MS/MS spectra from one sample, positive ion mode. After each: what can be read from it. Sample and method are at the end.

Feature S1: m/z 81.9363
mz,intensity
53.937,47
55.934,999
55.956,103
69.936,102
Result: Likely inorganic or metal-containing ion. RT 16 s.

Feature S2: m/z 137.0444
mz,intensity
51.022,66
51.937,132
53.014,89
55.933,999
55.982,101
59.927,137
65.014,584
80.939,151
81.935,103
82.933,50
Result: Ion formula probably C5H5N4O+. A better scan would help confirm this. Some main peaks are unassigned, so the spectrum may be mixed. RT 29 s.

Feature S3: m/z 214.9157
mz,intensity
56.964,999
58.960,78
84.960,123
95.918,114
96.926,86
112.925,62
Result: Likely inorganic or metal-containing ion. RT 20 s.

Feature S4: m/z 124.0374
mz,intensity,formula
51.007,109,
51.022,411,C4H3+ (loss of C2H3NO2)
51.937,332,
52.018,999,C3H2N+ (loss of C3H4O2)
52.030,439,
53.032,82,
55.933,391,
57.934,449,
66.010,121,
81.051,178,
Result: Ion C6H6NO2+, likely [M+H]+ of C6H5NO2; structure open. RT 29 s.
Ranked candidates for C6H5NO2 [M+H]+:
- 22% Picolinic acid, O=C(O)c1ccccn1
- 16% nicotinic acid, O=C(O)c1cccnc1
- 62% not listed

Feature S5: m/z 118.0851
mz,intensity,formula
58.064,999,C3H8N+ (loss of C2H4O2)
58.546,51,
92.899,155,
Result: Composition C5H12NO2+; not identified further. RT 14 s.

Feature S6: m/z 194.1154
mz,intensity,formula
51.022,595,C4H3+
55.014,323,
56.965,253,
58.063,627,C3H8N+
65.037,234,C5H5+
69.000,310,
72.935,206,
77.037,999,C6H5+
115.054,203,C9H7+ (loss of C2H9NO2)
126.049,207,
Result: Ion formula probably C11H16NO2+. RT 12 s.
Ranked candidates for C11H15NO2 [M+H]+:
- 14% 3,4-Methylenedioxy-N-methylamphetamine (MDMA), CNC(C)Cc1ccc2c(c1)OCO2
- 86% not listed

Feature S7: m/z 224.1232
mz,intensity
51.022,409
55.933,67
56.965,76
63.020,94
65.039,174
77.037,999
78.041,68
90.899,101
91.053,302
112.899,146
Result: Small ions: 65.039 C5H5+. Ranked ion formulas (unconfirmed): C7H18N3O5+, score 0.19. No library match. RT 17 s.

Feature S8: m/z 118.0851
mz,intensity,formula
58.064,999,C3H8N+ (loss of C2H4O2)
62.927,30,
72.935,108,
Result: Composition C5H12NO2+; not identified further. RT 13 s.

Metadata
Organism or sample type: Antarctic bacteria
Instrument: Agilent QTOF
Treatment: sodium nitroprusside (SNP)
Medium: CGA
Study: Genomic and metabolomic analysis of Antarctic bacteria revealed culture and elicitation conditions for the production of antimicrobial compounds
